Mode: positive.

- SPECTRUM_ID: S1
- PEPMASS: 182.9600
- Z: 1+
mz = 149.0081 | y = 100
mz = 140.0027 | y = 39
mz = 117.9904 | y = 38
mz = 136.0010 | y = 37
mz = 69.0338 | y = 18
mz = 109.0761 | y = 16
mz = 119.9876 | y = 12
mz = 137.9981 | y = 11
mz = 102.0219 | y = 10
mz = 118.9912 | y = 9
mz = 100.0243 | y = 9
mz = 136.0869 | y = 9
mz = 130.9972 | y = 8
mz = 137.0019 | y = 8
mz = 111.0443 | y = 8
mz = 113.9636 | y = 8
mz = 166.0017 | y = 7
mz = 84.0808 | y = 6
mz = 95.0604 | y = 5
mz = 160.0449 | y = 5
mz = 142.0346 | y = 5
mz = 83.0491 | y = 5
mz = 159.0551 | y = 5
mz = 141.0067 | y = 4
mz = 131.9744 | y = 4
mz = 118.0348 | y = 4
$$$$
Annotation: Not annotated. Retention time: 0.2 min.

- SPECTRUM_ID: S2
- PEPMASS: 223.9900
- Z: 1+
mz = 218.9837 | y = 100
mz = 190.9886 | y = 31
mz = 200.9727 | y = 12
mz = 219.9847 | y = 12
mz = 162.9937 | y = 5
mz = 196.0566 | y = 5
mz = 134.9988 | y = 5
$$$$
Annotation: Likely metal adduct ion. (p = 0.58). Retention time: 0.2 min.

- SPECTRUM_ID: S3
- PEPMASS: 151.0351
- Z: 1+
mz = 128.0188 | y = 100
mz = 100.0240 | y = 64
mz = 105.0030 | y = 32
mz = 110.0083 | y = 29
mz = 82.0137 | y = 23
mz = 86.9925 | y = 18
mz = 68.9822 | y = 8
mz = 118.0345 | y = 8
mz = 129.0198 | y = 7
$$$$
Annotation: Probably not a sample metabolite as such: magnesium adduct ion, MgC5H7N2O2+. (p = 0.79). Retention time: 0.2 min.

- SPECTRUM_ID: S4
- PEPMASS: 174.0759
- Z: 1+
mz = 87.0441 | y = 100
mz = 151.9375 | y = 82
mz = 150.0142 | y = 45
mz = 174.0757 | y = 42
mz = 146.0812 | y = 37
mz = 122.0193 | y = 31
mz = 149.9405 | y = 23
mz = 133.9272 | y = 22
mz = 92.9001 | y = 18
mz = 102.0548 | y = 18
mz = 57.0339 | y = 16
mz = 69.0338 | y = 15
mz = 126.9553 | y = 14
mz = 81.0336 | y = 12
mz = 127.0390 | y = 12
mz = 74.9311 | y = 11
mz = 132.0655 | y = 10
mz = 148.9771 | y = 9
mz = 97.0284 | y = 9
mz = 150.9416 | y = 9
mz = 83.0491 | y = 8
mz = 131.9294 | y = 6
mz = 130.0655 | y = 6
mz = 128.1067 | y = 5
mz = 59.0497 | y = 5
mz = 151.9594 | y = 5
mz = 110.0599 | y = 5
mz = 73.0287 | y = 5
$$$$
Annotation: Ion formula C7H12NO4+; adduct and structure open. A better scan would help confirm this. Retention time: 0.2 min.

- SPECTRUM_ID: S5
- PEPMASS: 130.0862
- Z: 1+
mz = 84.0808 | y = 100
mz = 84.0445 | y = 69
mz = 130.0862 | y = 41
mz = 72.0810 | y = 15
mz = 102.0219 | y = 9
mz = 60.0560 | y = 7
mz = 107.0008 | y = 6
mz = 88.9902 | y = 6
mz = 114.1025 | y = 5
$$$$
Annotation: [M+H]+ of C6H11NO2; best candidate, uncertain: Pipecolic acid, O=C(O)C1CCCCN1. (p = 0.68). Retention time: 0.2 min.
Chance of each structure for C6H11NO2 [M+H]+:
  Pipecolic acid, O=C(O)C1CCCCN1: 0.68
  something else: 0.32
Peaks:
  72.0810 C4H10N+ (loss of C2H2O2)
  84.0445 C4H6NO+ (loss of C2H6O)
  84.0808 C5H10N+ (loss of CH2O2)
  130.0862 C6H12NO2+ precursor

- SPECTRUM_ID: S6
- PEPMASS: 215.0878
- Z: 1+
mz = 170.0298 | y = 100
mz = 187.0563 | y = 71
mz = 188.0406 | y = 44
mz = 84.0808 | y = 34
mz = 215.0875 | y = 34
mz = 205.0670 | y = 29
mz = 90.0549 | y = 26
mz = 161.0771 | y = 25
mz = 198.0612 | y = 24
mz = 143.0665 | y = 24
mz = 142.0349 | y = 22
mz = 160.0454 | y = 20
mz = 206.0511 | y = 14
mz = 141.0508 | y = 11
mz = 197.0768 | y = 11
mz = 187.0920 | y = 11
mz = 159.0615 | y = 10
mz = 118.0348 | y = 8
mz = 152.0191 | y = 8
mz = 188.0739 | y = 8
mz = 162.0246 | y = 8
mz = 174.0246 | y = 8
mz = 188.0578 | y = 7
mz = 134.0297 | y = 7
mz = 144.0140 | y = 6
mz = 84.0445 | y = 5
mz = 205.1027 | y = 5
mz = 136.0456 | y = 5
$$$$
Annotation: Neutral losses: NH3 to 198.0612, H2O to 197.0768, C2H4 to 187.0563, C2H7N to 170.0298. Retention time: 0.2 min.

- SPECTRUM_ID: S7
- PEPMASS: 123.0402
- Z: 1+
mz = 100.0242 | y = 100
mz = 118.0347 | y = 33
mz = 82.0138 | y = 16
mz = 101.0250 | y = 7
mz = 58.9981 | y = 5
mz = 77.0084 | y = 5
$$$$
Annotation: Probably not a sample metabolite as such: magnesium adduct ion, MgC4H7N2O+. (p = 0.89). Retention time: 0.2 min.

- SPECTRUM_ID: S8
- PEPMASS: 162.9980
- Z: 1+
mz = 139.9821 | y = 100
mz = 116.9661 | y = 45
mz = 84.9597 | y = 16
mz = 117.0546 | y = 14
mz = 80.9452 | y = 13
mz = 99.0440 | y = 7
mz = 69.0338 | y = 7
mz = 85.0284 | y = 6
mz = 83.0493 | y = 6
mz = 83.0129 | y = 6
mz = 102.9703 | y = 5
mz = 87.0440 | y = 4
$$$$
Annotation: Likely inorganic or metal-containing ion. A better scan would help confirm this. (p = 0.78). Retention time: 0.2 min.

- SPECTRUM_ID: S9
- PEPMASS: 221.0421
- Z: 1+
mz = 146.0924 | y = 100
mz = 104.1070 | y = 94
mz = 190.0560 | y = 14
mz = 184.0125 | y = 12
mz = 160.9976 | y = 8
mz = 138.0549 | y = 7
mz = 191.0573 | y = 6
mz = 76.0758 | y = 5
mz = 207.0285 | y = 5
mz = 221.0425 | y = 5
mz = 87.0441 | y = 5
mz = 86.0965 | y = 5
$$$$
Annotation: Ion formula probably C6H14KO6+. Another ion of the same compound would help confirm this. Much of the strong signal is not assigned to this ion. Retention time: 0.3 min.

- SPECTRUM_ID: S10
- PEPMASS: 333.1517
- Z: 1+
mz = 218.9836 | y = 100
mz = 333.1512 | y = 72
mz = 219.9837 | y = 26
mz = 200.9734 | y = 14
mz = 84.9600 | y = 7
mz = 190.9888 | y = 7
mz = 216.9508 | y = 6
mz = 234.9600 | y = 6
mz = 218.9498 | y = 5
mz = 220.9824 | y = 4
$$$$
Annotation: Ion formula C13H26NaO8+; adduct and structure open. Another ion of the same compound would help confirm this. Much of the strong signal is not assigned to this ion. Retention time: 0.2 min.

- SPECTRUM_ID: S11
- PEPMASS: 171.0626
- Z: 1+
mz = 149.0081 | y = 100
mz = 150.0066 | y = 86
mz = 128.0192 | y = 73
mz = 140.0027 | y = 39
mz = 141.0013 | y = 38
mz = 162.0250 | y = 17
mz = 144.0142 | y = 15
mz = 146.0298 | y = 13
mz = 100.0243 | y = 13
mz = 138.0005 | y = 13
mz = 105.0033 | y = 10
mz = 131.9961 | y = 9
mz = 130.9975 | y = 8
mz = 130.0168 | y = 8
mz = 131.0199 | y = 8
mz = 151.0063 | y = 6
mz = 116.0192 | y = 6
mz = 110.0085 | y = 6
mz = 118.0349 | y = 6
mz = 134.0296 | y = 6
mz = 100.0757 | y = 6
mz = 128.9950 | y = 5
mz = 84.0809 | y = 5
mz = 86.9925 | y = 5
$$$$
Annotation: Ion formula probably C6H12NaO4+. Another ion of the same compound would help confirm this. Much of the strong signal is not assigned to this ion. Retention time: 0.2 min.

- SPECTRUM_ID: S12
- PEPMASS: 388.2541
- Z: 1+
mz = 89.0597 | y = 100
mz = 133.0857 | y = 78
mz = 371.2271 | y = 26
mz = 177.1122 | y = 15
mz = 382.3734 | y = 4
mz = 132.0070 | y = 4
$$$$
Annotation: Likely Octaethylene glycol, OCCOCCOCCOCCOCCOCCOCCOCCO (C16H34O9, [M+NH4]+). (p = 0.90). Retention time: 0.2 min.
Chance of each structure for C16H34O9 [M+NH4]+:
  Octaethylene glycol, OCCOCCOCCOCCOCCOCCOCCOCCO: 0.90
  something else: 0.10
Peaks:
  89.0597 C4H9O2+ (*CCOCCO)
  133.0857 C6H13O3+ (*CCOCCOCCO)
  177.1122 C8H17O4+ (*CCOCCOCCOCCO)
  371.2271 C16H35O9+ (loss of NH3)

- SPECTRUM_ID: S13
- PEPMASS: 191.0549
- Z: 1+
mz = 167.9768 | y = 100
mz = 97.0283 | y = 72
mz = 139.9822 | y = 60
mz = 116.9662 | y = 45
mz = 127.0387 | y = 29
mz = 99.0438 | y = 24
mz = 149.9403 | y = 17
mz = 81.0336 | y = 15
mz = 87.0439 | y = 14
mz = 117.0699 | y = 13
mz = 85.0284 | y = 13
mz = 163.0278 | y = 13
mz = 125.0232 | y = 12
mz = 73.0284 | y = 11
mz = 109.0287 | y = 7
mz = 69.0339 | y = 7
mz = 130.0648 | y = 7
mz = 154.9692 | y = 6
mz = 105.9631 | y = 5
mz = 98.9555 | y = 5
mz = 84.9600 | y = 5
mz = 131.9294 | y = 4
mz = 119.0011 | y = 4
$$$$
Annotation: Ion formula C7H11O6+; adduct and structure open. Much of the strong signal is not assigned to this ion. Retention time: 0.2 min.

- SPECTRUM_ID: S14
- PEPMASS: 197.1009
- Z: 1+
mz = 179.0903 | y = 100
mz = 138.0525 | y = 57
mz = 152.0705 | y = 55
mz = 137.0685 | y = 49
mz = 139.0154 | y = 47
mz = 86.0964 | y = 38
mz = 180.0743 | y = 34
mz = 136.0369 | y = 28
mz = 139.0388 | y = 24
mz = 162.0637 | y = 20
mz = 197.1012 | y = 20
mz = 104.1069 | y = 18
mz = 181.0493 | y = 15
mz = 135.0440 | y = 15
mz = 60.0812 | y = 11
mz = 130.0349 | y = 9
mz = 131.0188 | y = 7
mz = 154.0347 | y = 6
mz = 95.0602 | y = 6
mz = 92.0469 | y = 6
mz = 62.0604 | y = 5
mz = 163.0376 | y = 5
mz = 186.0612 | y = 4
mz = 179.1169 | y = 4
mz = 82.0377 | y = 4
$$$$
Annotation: [M+Na]+ of C6H14N4O2; best candidate, uncertain: Arginine, NC(N)=NCCCC(N)C(=O)O. (p = 0.56). Retention time: 0.3 min.
Chance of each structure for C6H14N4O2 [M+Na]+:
  Arginine, NC(N)=NCCCC(N)C(=O)O: 0.56
  something else: 0.44
Peaks:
  60.0812 C3H10N+
  62.0604 C2H8NO+
  86.0964 C5H12N+
  92.0469 C4H7NNa+
  95.0602 C5H7N2+
  104.1069 C5H14NO+ (loss of CN3NaO)
  136.0369 C5H7NNaO2+ (loss of CH7N3)
  137.0685 C5H10N2NaO+ (loss of CH4N2O)
  138.0525 C5H9NNaO2+ (loss of CH5N3)
  179.0903 C6H12N4NaO+ (loss of H2O)
  180.0743 C6H11N3NaO2+ (loss of NH3)
  197.1012 C6H14N4NaO2+ precursor

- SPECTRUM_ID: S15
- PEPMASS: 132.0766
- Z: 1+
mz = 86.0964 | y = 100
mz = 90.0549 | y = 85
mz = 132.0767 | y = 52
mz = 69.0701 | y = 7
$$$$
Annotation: Likely Creatine, CN(CC(=O)O)C(=N)N (C4H9N3O2, [M+H]+). Retention time: 0.3 min.

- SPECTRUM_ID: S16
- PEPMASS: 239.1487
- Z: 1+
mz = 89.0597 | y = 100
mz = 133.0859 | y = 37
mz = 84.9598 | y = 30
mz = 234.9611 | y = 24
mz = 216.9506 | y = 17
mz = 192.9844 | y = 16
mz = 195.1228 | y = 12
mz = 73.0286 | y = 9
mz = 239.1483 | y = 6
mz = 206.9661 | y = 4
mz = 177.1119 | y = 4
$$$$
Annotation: Likely pentaethylene glycol, OCCOCCOCCOCCOCCO or a close isomer (C10H22O6, [M+H]+). (p = 0.83). Retention time: 0.2 min.
Chance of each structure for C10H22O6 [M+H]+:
  pentaethylene glycol, OCCOCCOCCOCCOCCO: 0.44
  something else: 0.56
Peaks:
  73.0286 C3H5O2+
  89.0597 C4H9O2+
  133.0859 C6H13O3+
  177.1119 C8H17O4+ (loss of C2H6O2)
  195.1228 C8H19O5+ (loss of C2H4O)
  239.1483 C10H23O6+ precursor

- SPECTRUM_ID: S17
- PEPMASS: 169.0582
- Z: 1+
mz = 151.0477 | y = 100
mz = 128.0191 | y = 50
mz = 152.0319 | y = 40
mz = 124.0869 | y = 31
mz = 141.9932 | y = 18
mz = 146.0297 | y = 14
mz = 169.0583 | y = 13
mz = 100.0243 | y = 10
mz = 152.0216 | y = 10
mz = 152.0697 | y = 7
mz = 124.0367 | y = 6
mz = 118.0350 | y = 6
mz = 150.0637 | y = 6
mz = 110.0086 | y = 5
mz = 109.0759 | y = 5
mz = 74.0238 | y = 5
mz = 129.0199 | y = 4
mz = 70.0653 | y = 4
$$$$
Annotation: Likely Glutamine, NC(=O)CCC(N)C(=O)O (C5H10N2O3, [M+Na]+). Likely class: Carboxylic acids and derivatives. (p = 0.71). Retention time: 0.3 min.
Chance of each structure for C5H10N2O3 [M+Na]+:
  Glutamine, NC(=O)CCC(N)C(=O)O: 0.71
  Isoglutamine, NC(=O)C(N)CCC(=O)O: 0.04
  something else: 0.25
Peaks:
  70.0653 C4H8N+ (loss of CH2NNaO3)
  74.0238 C2H4NO2+ (loss of C3H6NNaO)
  124.0367 C4H7NNaO2+ (loss of CH3NO)
  151.0477 C5H8N2NaO2+ (loss of H2O)
  152.0319 C5H7NNaO3+ (loss of NH3)
  169.0583 C5H10N2NaO3+ precursor

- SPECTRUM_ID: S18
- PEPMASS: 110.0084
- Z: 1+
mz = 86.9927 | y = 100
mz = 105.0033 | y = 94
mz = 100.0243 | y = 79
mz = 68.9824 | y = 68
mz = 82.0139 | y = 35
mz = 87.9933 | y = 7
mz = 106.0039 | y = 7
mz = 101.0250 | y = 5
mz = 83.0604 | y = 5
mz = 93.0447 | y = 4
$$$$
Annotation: Probably not a sample metabolite as such: magnesium adduct ion, MgC3H4NO2+. (p = 0.96). Retention time: 0.2 min.

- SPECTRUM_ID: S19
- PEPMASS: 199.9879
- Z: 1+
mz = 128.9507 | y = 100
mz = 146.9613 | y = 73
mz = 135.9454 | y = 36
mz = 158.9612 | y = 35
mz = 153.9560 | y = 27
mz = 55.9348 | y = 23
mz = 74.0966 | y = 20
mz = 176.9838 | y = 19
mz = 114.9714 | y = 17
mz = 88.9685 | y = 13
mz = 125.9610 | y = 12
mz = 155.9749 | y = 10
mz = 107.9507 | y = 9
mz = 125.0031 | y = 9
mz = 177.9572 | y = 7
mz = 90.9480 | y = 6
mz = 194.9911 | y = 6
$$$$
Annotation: Likely inorganic or metal-containing ion. (p = 0.80). Retention time: 0.2 min.

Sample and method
Source given for the study: environmental samples
Instrument: Q Exactive
Preparation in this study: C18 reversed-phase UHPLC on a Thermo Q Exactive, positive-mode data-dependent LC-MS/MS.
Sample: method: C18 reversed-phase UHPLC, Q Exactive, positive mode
Project: EMP 500 Metabolomics
Accession: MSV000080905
